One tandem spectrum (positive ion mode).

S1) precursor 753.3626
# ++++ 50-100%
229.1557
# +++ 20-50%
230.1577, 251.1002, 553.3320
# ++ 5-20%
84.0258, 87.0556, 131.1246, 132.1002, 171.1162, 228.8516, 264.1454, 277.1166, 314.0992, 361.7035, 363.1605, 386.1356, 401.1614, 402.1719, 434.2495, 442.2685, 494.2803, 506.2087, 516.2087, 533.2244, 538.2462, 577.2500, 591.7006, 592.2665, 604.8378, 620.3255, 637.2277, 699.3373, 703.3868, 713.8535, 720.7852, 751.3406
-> Fragments with one fitting formula: 171.1162 C13H15+, 87.0556 C3H7N2O+. RT = 234 s

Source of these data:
Source: Mus musculus
Mass spectrometer: maXis
Sample metadata: extract: methanol-water (1:1); method: extraction methanol-water (1:1); C18 positive ESI; genotype: specific pathogen free; sex: female; health: healthy
Dataset: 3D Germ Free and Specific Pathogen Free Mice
